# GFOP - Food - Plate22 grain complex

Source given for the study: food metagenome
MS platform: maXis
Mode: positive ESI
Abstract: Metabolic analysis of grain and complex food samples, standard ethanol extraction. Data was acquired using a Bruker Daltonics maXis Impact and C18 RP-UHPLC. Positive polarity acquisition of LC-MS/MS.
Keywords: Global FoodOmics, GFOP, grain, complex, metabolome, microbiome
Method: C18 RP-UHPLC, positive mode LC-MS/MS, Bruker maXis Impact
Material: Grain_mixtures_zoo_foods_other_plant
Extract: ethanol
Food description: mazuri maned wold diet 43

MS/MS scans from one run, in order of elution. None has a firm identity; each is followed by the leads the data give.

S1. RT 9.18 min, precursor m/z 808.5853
184.0739 100
146.9819 16 C2H5NaO4P+
806.5718 15
808.5852 12 precursor
747.4965 12
623.5035 11
748.4996 6
601.5240 6
185.0782 6
624.5056 5
What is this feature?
Ion formula probably C44H84NNaO8P+. This scan alone may not settle the call.

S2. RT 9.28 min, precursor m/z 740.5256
306.2804 100 C20H36NO+
603.5378 42 C39H71O4+ (loss of C2H4NO4P)
307.2838 19
604.5431 14
304.2658 8 C20H34NO+
337.2756 7 C21H37O3+
184.0739 5 C5H15NO4P+
Annotation?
[M+H]+ of C41H74NO8P; a weak lead is LNAPE 18:2/N-18:2, CCCCCC=CCC=CCCCCCCCC(=O)NCCOP(=O)(O)OCC(O)COC(=O)CCCCCCCC=CCC=CCCCCC or something close to it. Likely class: Glycerophospholipids.
Candidates for C41H74NO8P [M+H]+, with the chance of each: 55% LNAPE 18:2/N-18:2, CCCCCC=CCC=CCCCCCCCC(=O)NCCOP(=O)(O)OCC(O)COC(=O)CCCCCCCC=CCC=CCCCCC; 45% something else

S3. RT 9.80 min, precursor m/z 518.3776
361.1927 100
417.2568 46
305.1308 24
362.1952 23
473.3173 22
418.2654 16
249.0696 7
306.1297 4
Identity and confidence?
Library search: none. Ranked ion formulas (unconfirmed): C31H53NO3P+ (83% of fragment height).

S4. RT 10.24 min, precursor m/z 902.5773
599.5051 100 C39H67O4+
601.5211 87 C39H69O4+
603.5350 68 C39H71O4+
600.5059 45
602.5250 34
604.5394 26
898.7521 20
883.7819 14
265.2532 11 C18H33O+
899.7578 10
339.2878 8
818.5408 8
605.5403 7
263.2350 7
188.0913 6 C8H14NO4+
816.0649 6
305.9818 6
109.1032 5
220.0350 5
304.0771 5
902.5746 5 precursor
866.5540 5 C47H81NO11P+ (loss of 2 H2O)
627.5292 5
884.7731 4
245.2250 4
527.4850 4 C36H63O2+
Which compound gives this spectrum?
C47H85NO13P+; most likely C47H84NO13P as [M+H]+. No structure assigned. Likely class: Glycerophospholipids.
Candidates for C47H84NO13P [M+H]+, with the chance of each: 13% CCCCCC=CCC=CCCCCCCCC(=O)OCC(COP(=O)(O)OCCNCC1(O)OCC(O)C(O)C1O)OC(=O)CCCCCCCC=CCC=CCCCCC (in silico); 87% something else

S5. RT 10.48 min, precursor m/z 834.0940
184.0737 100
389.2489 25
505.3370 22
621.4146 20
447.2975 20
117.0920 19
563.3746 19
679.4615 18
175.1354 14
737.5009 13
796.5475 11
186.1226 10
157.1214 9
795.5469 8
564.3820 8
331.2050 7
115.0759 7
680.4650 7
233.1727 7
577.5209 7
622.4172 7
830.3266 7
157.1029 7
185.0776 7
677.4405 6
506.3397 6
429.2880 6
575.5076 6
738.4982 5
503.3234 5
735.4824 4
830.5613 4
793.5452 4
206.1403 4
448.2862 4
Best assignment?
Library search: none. No confident formula. By mass alone: 117.0920 C6H13O2+, 115.0759 C6H11O2+.

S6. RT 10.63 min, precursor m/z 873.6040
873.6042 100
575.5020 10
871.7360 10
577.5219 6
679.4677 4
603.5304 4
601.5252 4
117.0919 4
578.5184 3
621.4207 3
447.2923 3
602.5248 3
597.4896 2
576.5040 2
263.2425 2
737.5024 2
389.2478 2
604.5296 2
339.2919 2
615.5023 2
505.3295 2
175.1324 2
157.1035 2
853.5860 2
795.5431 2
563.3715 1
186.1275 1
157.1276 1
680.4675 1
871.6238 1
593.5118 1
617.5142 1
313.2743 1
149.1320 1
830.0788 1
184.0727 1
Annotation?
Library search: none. No confident formula. By mass alone: 149.1320 C11H17+, 117.0919 C6H13O2+.

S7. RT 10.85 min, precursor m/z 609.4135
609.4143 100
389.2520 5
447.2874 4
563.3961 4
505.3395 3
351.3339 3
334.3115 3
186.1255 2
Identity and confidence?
Ion formula probably C38H57O6+. This scan alone may not settle the call.

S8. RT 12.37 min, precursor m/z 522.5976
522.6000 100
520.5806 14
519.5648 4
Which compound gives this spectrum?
The ion is C36H76N+.
